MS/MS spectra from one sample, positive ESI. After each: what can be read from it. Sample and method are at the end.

MsmsSpectrum(Spectrum="S1", Precursor=224.1287, peak_mz=[91.0569, 95.0501, 103.0570, 119.0498, 121.0653, 123.0448, 124.0473, 147.0448, 165.0565], rel_int=[87, 264, 46, 327, 53, 999, 86, 203, 84], assignment=["", "C6H7O+ (piece *c1ccc(O)cc1)", "", "C8H7O+", "C8H9O+", "C7H7O2+", "", "C9H7O2+ (C3H11NO lost)", ""])
Assignment: Likely tyrosine betaine, C[N+](C)(C)C(Cc1ccc(O)cc1)C(=O)O (C12H18NO3, [M]+). RT = 0.4 min.
Ranked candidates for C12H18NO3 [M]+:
- 0.72 tyrosine betaine, C[N+](C)(C)C(Cc1ccc(O)cc1)C(=O)O
- 0.28 something else

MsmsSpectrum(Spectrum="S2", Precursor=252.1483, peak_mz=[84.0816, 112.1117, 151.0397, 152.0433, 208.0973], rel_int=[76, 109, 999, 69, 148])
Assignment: Small ions: 112.1117 C7H14N+, 84.0816 C5H10N+. RT = 2.4 min

MsmsSpectrum(Spectrum="S3", Precursor=380.2551, peak_mz=[151.0396, 152.0435, 156.1385, 208.0976, 209.1019, 230.2235, 380.2545], rel_int=[819, 65, 76, 999, 75, 95, 205], assignment=["C8H7O3+", "", "C9H18NO+", "C11H14NO3+", "", "C12H28N3O+", "C20H34N3O4+ precursor"])
Assignment: Ion formula probably C20H34N3O4+. RT = 3.5 min

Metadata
Source given for the study: food metagenome
Instrument: maXis
Method: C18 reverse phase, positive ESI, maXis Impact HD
Material: food
Extract: ethanol-water
Data set: GFOP - Food - Plate1-26;28
